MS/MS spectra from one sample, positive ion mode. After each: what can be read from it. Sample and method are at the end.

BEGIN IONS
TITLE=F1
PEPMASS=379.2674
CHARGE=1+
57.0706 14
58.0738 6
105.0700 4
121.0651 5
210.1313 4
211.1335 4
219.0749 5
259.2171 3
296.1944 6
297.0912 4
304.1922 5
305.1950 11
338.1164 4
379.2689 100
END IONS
Small ions: 121.0651 C8H9O+, 105.0700 C8H9+. No confident formula. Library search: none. Eluted at 265 s.

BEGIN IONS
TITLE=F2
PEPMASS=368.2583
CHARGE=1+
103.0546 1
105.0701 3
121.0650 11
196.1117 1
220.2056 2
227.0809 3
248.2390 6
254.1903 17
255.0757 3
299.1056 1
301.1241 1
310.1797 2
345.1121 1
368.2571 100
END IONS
Small ions: 121.0650 C8H9O+, 105.0701 C8H9+, 103.0546 C8H7+. No confident formula. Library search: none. Eluted at 266 s.

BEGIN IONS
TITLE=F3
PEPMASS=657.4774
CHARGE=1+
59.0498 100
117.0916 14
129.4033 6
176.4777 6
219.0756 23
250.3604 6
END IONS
Likely PPG (11), CC(O)COC(C)COC(C)COC(C)COC(C)COC(C)COC(C)COC(C)COC(C)COC(C)COC(C)CO (C33H68O12, [M+H]+). Class: Organooxygen compounds. A better scan would help confirm this. Eluted at 266 s.
Peak assignments: m/z 59.0498 C3H7O+; m/z 117.0916 C6H13O2+
Ranked candidates for C33H68O12 [M+H]+: PPG (11), CC(O)COC(C)COC(C)COC(C)COC(C)COC(C)COC(C)COC(C)COC(C)COC(C)COC(C)CO: 86%; none of these: 14%

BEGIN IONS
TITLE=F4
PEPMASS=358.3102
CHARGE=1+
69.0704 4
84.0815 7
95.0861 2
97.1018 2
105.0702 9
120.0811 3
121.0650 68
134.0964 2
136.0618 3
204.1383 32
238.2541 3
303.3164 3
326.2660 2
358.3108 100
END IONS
Tentatively N-[2-(4-hydroxyphenyl)ethyl]hexadecanamide, CCCCCCCCCCCCCCCC(=O)NCCc1ccc(O)cc1 or a related isomer (C24H41NO2, [M+H-H2O]+). Eluted at 267 s.
Peak assignments: m/z 69.0704 C5H9+; m/z 84.0815 C5H10N+; m/z 105.0702 C8H9+; m/z 121.0650 C8H9O+; m/z 204.1383 C13H18NO+; m/z 238.2541 C16H32N+; m/z 358.3108 C24H40NO+ precursor

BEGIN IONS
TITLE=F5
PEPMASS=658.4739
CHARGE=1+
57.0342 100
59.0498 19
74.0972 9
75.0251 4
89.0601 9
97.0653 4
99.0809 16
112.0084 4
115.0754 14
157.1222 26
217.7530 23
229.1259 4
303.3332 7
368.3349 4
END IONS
Ion C32H68NO12+, likely [M+NH4]+ of C32H64O12; structure open. Class: Organooxygen compounds. Eluted at 272 s.
Peak assignments: m/z 57.0342 C3H5O+; m/z 59.0498 C3H7O+; m/z 89.0601 C4H9O2+; m/z 99.0809 C6H11O+; m/z 115.0754 C6H11O2+; m/z 157.1222 C9H17O2+

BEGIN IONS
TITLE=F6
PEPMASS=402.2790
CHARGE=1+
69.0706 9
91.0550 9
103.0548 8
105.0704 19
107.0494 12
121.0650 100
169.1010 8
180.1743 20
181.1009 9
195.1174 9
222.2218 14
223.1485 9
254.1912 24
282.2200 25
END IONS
Ranked ion formulas (unconfirmed): C28H36NO+ (score 0.55, explains 67%). If right, neutral C28H35NO, [M+H]+. Under C28H36NO+: peaks explained: 254.1912 C18H24N+, 223.1485 C17H19+, 222.2218 C15H28N+, 195.1174 C15H15+, 181.1009 C14H13+, 180.1743 C12H22N+, 169.1010 C13H13+, 121.0650 C8H9O+, 107.0494 C7H7O+, 105.0704 C8H9+, 103.0548 C8H7+, 91.0550 C7H7+, 69.0706 C5H9+. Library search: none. Eluted at 273 s.

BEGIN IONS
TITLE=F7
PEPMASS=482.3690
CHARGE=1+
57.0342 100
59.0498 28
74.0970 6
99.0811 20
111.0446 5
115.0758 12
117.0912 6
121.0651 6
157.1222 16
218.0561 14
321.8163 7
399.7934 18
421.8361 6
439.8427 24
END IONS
Ion C24H52NO8+, likely [M+NH4]+ of C24H48O8; structure open. Class: Organooxygen compounds. A better scan would help confirm this. Eluted at 274 s.
Peak assignments: m/z 57.0342 C3H5O+; m/z 59.0498 C3H7O+; m/z 99.0811 C6H11O+; m/z 111.0446 C6H7O2+; m/z 115.0758 C6H11O2+; m/z 117.0912 C6H13O2+; m/z 121.0651 C8H9O+; m/z 157.1222 C9H17O2+
Ranked candidates for C24H48O8 [M+NH4]+: C=CCOCC(C)OCC(C)OCC(C)OCC(C)OCC(C)OCC(C)OCC(C)O (in silico): 18%; none of these: 82%

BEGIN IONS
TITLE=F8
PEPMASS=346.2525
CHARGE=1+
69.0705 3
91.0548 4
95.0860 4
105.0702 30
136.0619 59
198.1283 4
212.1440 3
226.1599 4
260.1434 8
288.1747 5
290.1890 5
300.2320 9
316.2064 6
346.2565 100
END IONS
Small ions: 136.0619 C5H6N5+, 105.0702 C8H9+, 95.0860 C7H11+, 91.0548 C7H7+, 69.0705 C5H9+. No confident formula. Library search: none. Eluted at 276 s.

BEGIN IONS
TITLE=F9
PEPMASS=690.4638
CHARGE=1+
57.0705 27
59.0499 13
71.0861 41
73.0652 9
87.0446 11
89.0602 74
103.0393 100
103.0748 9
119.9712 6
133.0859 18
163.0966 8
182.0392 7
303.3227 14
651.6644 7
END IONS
Likely CCCCCCCCOCCOCCOCCOCCOCCOCCOCCOCCOCCOCCOCCOCC(=O)O (C32H64O14, [M+NH4]+). Eluted at 277 s.
Peak assignments: m/z 57.0705 C4H9+ (*CCCC); m/z 59.0499 C3H7O+; m/z 71.0861 C5H11+ (*CCCCC); m/z 73.0652 C4H9O+; m/z 87.0446 C4H7O2+; m/z 89.0602 C4H9O2+; m/z 103.0393 C4H7O3+ (*CCOCC(=O)O); m/z 103.0748 C5H11O2+; m/z 133.0859 C6H13O3+; m/z 163.0966 C7H15O4+
Ranked candidates for C32H64O14 [M+NH4]+: CCCCCCCCOCCOCCOCCOCCOCCOCCOCCOCCOCCOCCOCCOCC(=O)O: 72%; none of these: 28%

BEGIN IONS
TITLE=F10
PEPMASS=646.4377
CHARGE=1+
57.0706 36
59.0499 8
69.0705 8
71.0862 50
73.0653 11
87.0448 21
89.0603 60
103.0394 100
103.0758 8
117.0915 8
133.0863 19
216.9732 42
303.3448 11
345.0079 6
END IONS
[M+NH4]+ of C30H60O13; best candidate, uncertain: CCCCCCCCOCCOCCOCCOCCOCCOCCOCCOCCOCCOCCOCC(=O)O. Class: Carboxylic acids and derivatives. Eluted at 277 s.
Peak assignments: m/z 57.0706 C4H9+; m/z 59.0499 C3H7O+; m/z 69.0705 C5H9+; m/z 71.0862 C5H11+; m/z 73.0653 C4H9O+; m/z 87.0448 C4H7O2+; m/z 89.0603 C4H9O2+; m/z 103.0394 C4H7O3+; m/z 103.0758 C5H11O2+; m/z 117.0915 C6H13O2+; m/z 133.0863 C6H13O3+
Ranked candidates for C30H60O13 [M+NH4]+: CCCCCCCCOCCOCCOCCOCCOCCOCCOCCOCCOCCOCCOCC(=O)O: 62%; none of these: 38%

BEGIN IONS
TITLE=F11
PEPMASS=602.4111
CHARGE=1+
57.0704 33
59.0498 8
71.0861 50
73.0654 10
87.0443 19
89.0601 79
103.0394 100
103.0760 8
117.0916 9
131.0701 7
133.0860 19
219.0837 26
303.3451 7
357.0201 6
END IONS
[M+NH4]+ of C28H56O12; best candidate, uncertain: CCCCCCCCOCCOCCOCCOCCOCCOCCOCCOCCOCCOCC(=O)O. Eluted at 277 s.
Peak assignments: m/z 57.0704 C4H9+; m/z 59.0498 C3H7O+; m/z 71.0861 C5H11+; m/z 73.0654 C4H9O+; m/z 87.0443 C4H7O2+; m/z 89.0601 C4H9O2+; m/z 103.0394 C4H7O3+; m/z 103.0760 C5H11O2+; m/z 117.0916 C6H13O2+; m/z 131.0701 C6H11O3+; m/z 133.0860 C6H13O3+
Ranked candidates for C28H56O12 [M+NH4]+: CCCCCCCCOCCOCCOCCOCCOCCOCCOCCOCCOCCOCC(=O)O: 63%; none of these: 37%

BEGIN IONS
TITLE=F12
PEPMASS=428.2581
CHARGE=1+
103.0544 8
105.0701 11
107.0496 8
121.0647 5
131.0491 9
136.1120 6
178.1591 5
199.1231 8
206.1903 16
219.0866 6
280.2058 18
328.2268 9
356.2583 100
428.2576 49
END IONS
Ranked ion formulas (unconfirmed): C29H34NO2+ (score 0.74, explains 66%). Under C29H34NO2+: fragments: 280.2058 C20H26N+, 206.1903 C14H24N+, 178.1591 C12H20N+, 136.1120 C9H14N+, 131.0491 C9H7O+, 121.0647 C8H9O+, 107.0496 C7H7O+, 105.0701 C8H9+, 103.0544 C8H7+. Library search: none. Eluted at 278 s.

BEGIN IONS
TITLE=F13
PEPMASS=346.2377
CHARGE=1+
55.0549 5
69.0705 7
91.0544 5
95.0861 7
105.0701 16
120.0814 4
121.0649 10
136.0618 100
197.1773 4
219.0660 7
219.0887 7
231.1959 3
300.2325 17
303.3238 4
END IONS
Ion formula probably C21H32NO3+. Eluted at 279 s.

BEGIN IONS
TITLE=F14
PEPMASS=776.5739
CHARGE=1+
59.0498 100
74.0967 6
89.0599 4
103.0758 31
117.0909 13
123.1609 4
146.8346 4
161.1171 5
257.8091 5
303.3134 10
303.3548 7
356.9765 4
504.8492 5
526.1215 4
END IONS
Small ions: 117.0909 C6H13O2+, 103.0758 C5H11O2+, 74.0967 C4H12N+. No confident formula. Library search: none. Eluted at 281 s.

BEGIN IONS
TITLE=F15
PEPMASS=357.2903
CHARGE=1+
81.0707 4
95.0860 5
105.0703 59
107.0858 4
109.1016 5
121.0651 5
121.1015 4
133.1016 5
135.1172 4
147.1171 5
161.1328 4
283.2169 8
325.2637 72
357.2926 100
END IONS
Ion C23H37N2O+, likely [M+H]+ of C23H36N2O; structure open. Eluted at 281 s.
Peak assignments: m/z 81.0707 C6H9+; m/z 95.0860 C7H11+; m/z 105.0703 C8H9+; m/z 107.0858 C8H11+; m/z 109.1016 C8H13+; m/z 121.0651 C8H9O+; m/z 121.1015 C9H13+; m/z 133.1016 C10H13+; m/z 135.1172 C10H15+; m/z 147.1171 C11H15+; m/z 161.1328 C12H17+; m/z 283.2169 C19H27N2+ (C4H10O lost); m/z 325.2637 C22H33N2+ (CH4O lost); m/z 357.2926 C23H37N2O+ precursor
Ranked candidates for C23H36N2O [M+H]+: CN1CC23CCC4C(CC=C5CC(N(C)C)CCC54C)C2CCC3C1=O: 15%; CC(=NN(C)C)C1=CCC2C3CC=C4CC(O)CCC4(C)C3CCC12C: 11%; none of these: 74%

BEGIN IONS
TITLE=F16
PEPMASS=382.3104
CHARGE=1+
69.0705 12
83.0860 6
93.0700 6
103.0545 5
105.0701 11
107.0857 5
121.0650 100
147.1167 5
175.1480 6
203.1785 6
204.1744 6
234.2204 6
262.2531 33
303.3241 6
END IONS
Ranked ion formulas (unconfirmed): C26H40NO+ (score 0.75, explains 65%). Under C26H40NO+: main product ions: 262.2531 C18H32N+, 204.1744 C14H22N+, 175.1480 C13H19+, 147.1167 C11H15+, 121.0650 C8H9O+, 107.0857 C8H11+, 105.0701 C8H9+, 103.0545 C8H7+, 93.0700 C7H9+, 83.0860 C6H11+, 69.0705 C5H9+. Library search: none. Eluted at 284 s.

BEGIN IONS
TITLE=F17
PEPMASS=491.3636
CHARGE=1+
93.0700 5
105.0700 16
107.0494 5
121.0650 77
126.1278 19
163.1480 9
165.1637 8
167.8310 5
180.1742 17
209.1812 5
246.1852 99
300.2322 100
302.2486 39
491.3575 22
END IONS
Possibly a dimer of the ion at 246.1852. Ranked ion formulas (unconfirmed): C32H47N2O2+ (score 0.74, explains 67%). Under C32H47N2O2+: peaks explained: 302.2486 C20H32NO+, 300.2322 C20H30NO+, 246.1852 C16H24NO+, 180.1742 C12H22N+, 165.1637 C12H21+, 163.1480 C12H19+, 126.1278 C8H16N+, 121.0650 C8H9O+, 107.0494 C7H7O+, 105.0700 C8H9+, 93.0700 C7H9+. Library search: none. Eluted at 285 s.

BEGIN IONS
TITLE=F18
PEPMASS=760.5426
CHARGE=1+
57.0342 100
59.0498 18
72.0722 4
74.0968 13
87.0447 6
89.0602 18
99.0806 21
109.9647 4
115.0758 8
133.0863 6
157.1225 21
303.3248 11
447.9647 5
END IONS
Ion formula probably C37H78NO14+. Eluted at 286 s.
Peak assignments: m/z 57.0342 C3H5O+; m/z 59.0498 C3H7O+; m/z 87.0447 C4H7O2+; m/z 89.0602 C4H9O2+; m/z 99.0806 C6H11O+; m/z 115.0758 C6H11O2+; m/z 133.0863 C6H13O3+; m/z 157.1225 C9H17O2+

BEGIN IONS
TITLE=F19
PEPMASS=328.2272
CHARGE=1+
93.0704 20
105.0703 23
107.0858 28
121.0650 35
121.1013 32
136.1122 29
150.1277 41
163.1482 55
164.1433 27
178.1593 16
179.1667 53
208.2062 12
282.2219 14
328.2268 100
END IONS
Ion C21H30NO2+, likely [M+H]+ of C21H29NO2; structure open. Class: Carboxylic acids and derivatives. Eluted at 287 s.
Peak assignments: m/z 93.0704 C7H9+; m/z 105.0703 C8H9+; m/z 107.0858 C8H11+; m/z 121.0650 C8H9O+; m/z 121.1013 C9H13+; m/z 136.1122 C9H14N+; m/z 150.1277 C10H16N+; m/z 163.1482 C12H19+; m/z 164.1433 C11H18N+; m/z 178.1593 C12H20N+; m/z 208.2062 C14H26N+; m/z 282.2219 C20H28N+ (CH2O2 lost); m/z 328.2268 C21H30NO2+ precursor

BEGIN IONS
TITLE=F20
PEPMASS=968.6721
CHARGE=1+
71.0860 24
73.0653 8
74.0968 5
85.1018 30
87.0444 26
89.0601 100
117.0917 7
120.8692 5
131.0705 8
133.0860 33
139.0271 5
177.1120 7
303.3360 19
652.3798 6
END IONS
Ion C46H98NO19+, likely [M+NH4]+ of C46H94O19; structure open. Eluted at 288 s.
Peak assignments: m/z 71.0860 C5H11+; m/z 73.0653 C4H9O+; m/z 85.1018 C6H13+; m/z 87.0444 C4H7O2+; m/z 89.0601 C4H9O2+; m/z 117.0917 C6H13O2+; m/z 131.0705 C6H11O3+; m/z 133.0860 C6H13O3+; m/z 177.1120 C8H17O4+
Ranked candidates for C46H94O19 [M+NH4]+: CCCCCCCCCCOCCOCCOCCOCCOCCOCCOCCOCCOCCOCCOCCOCCOCCOCCOCCOCCOCCOCCO: 30%; none of these: 70%

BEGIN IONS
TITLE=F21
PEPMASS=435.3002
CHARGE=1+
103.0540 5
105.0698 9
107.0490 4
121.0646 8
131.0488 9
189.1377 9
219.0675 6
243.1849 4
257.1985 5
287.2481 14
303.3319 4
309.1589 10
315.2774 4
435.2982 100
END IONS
Small ions: 107.0490 C7H7O+, 105.0698 C8H9+, 103.0540 C8H7+. No confident formula. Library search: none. Eluted at 289 s.

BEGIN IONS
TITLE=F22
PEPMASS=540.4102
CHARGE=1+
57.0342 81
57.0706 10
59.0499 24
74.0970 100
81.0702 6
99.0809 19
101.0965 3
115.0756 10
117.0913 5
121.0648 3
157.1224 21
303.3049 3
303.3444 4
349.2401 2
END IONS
Ion formula C27H58NO9+; adduct and structure open. Class: Organooxygen compounds. A better scan would help confirm this. Eluted at 291 s.
Peak assignments: m/z 57.0342 C3H5O+; m/z 57.0706 C4H9+; m/z 59.0499 C3H7O+; m/z 81.0702 C6H9+; m/z 99.0809 C6H11O+; m/z 115.0756 C6H11O2+; m/z 117.0913 C6H13O2+; m/z 157.1224 C9H17O2+

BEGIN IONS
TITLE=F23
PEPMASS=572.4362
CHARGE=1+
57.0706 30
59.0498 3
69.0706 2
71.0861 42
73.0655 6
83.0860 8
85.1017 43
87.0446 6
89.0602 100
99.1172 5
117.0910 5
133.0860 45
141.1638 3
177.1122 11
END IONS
Tentatively CCCCCCCCCCOCCOCCOCCOCCOCCOCCOCCOCCOCCO or a related isomer (C28H58O10, [M+NH4]+). Class: Organooxygen compounds. Eluted at 291 s.
Peak assignments: m/z 57.0706 C4H9+; m/z 71.0861 C5H11+; m/z 73.0655 C4H9O+; m/z 83.0860 C6H11+; m/z 85.1017 C6H13+; m/z 87.0446 C4H7O2+; m/z 89.0602 C4H9O2+; m/z 99.1172 C7H15+; m/z 117.0910 C6H13O2+; m/z 133.0860 C6H13O3+; m/z 177.1122 C8H17O4+
Ranked candidates for C28H58O10 [M+NH4]+: CCCCCCCCCCOCCOCCOCCOCCOCCOCCOCCOCCOCCO: 54%; CC(C)CCCCCCCOCCOCCOCCOCCOCCOCCOCCOCCOCCO: 4%; none of these: 42%

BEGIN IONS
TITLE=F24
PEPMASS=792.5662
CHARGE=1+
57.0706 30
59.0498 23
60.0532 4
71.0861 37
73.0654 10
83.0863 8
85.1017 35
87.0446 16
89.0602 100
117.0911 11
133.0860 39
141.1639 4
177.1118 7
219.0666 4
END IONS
Tentatively CCCCCCCCCCOCCOCCOCCOCCOCCOCCOCCOCCOCCOCCOCCOCCOCCOCCO or a related isomer (C38H78O15, [M+NH4]+). Class: Organooxygen compounds. Eluted at 292 s.
Peak assignments: m/z 57.0706 C4H9+; m/z 59.0498 C3H7O+; m/z 71.0861 C5H11+; m/z 73.0654 C4H9O+; m/z 83.0863 C6H11+; m/z 85.1017 C6H13+; m/z 87.0446 C4H7O2+; m/z 89.0602 C4H9O2+; m/z 117.0911 C6H13O2+; m/z 133.0860 C6H13O3+; m/z 177.1118 C8H17O4+; m/z 219.0666 C12H11O4+
Ranked candidates for C38H78O15 [M+NH4]+: CCCCCCCCCCOCCOCCOCCOCCOCCOCCOCCOCCOCCOCCOCCOCCOCCOCCO: 70%; none of these: 30%

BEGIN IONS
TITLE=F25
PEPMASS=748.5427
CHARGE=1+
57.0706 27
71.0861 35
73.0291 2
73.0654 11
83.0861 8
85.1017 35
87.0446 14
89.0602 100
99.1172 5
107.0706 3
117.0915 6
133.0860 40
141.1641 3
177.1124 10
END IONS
Tentatively CCCCCCCCCCOCCOCCOCCOCCOCCOCCOCCOCCOCCOCCOCCOCCOCCO or a related isomer (C36H74O14, [M+NH4]+). Class: Organooxygen compounds. Eluted at 292 s.
Peak assignments: m/z 57.0706 C4H9+; m/z 71.0861 C5H11+; m/z 73.0654 C4H9O+; m/z 83.0861 C6H11+; m/z 85.1017 C6H13+; m/z 87.0446 C4H7O2+; m/z 89.0602 C4H9O2+; m/z 99.1172 C7H15+; m/z 117.0915 C6H13O2+; m/z 133.0860 C6H13O3+; m/z 177.1124 C8H17O4+
Ranked candidates for C36H74O14 [M+NH4]+: CCCCCCCCCCOCCOCCOCCOCCOCCOCCOCCOCCOCCOCCOCCOCCOCCO: 61%; none of these: 39%

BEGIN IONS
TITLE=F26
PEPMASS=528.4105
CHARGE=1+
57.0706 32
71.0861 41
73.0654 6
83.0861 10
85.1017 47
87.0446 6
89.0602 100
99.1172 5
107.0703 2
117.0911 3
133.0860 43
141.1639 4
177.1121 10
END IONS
[M+NH4]+ of C26H54O9; probably CCCCCCCCCCOCCOCCOCCOCCOCCOCCOCCOCCO or a near isomer. Class: Organooxygen compounds. Eluted at 293 s.
Peak assignments: m/z 57.0706 C4H9+; m/z 71.0861 C5H11+; m/z 73.0654 C4H9O+; m/z 83.0861 C6H11+; m/z 85.1017 C6H13+; m/z 87.0446 C4H7O2+; m/z 89.0602 C4H9O2+; m/z 99.1172 C7H15+; m/z 133.0860 C6H13O3+; m/z 177.1121 C8H17O4+
Ranked candidates for C26H54O9 [M+NH4]+: CCCCCCCCCCOCCOCCOCCOCCOCCOCCOCCOCCO: 71%; none of these: 29%

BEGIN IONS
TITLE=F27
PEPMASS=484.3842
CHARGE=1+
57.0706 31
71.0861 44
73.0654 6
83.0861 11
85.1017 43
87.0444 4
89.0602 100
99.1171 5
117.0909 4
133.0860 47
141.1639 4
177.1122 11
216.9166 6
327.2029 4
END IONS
Tentatively CCCCCCCCCCOCCOCCOCCOCCOCCOCCOCCO or a related isomer (C24H50O8, [M+NH4]+). Eluted at 293 s.
Peak assignments: m/z 57.0706 C4H9+; m/z 71.0861 C5H11+; m/z 73.0654 C4H9O+; m/z 83.0861 C6H11+; m/z 85.1017 C6H13+; m/z 89.0602 C4H9O2+; m/z 99.1171 C7H15+; m/z 133.0860 C6H13O3+; m/z 177.1122 C8H17O4+
Ranked candidates for C24H50O8 [M+NH4]+: CCCCCCCCCCOCCOCCOCCOCCOCCOCCOCCO: 67%; none of these: 33%

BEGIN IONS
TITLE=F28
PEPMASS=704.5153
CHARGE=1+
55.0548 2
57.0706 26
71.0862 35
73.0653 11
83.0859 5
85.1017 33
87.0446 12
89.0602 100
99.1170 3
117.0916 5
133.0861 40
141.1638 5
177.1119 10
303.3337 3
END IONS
Tentatively CCCCCCCCCCOCCOCCOCCOCCOCCOCCOCCOCCOCCOCCOCCOCCO or a related isomer (C34H70O13, [M+NH4]+). Eluted at 294 s.
Peak assignments: m/z 57.0706 C4H9+; m/z 71.0862 C5H11+; m/z 73.0653 C4H9O+; m/z 83.0859 C6H11+; m/z 85.1017 C6H13+; m/z 87.0446 C4H7O2+; m/z 89.0602 C4H9O2+; m/z 117.0916 C6H13O2+; m/z 133.0861 C6H13O3+; m/z 141.1638 C10H21+; m/z 177.1119 C8H17O4+
Ranked candidates for C34H70O13 [M+NH4]+: CCCCCCCCCCOCCOCCOCCOCCOCCOCCOCCOCCOCCOCCOCCOCCO: 58%; none of these: 42%

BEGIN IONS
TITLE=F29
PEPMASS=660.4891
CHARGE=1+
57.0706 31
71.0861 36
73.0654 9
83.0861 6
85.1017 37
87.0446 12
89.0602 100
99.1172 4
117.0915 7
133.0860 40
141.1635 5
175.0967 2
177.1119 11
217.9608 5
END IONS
Tentatively CCCCCCCCCCOCCOCCOCCOCCOCCOCCOCCOCCOCCOCCOCCO or a related isomer (C32H66O12, [M+NH4]+). Eluted at 294 s.
Peak assignments: m/z 57.0706 C4H9+; m/z 71.0861 C5H11+; m/z 73.0654 C4H9O+; m/z 83.0861 C6H11+; m/z 85.1017 C6H13+; m/z 87.0446 C4H7O2+; m/z 89.0602 C4H9O2+; m/z 99.1172 C7H15+; m/z 117.0915 C6H13O2+; m/z 133.0860 C6H13O3+; m/z 141.1635 C10H21+; m/z 177.1119 C8H17O4+
Ranked candidates for C32H66O12 [M+NH4]+: CCCCCCCCCCOCCOCCOCCOCCOCCOCCOCCOCCOCCOCCOCCO: 61%; none of these: 39%

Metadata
Organism or sample type: Staphylococcus
Mass spectrometer: Q Exactive HF
Preparation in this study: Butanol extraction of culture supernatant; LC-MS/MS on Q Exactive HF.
Medium: BHI
Project: Staphylococcus epidermidis antimicrobial peptides and heterologous BGC knockout
Tags: Antimicrobial Peptides, Non-targeted Metabolomics
Repository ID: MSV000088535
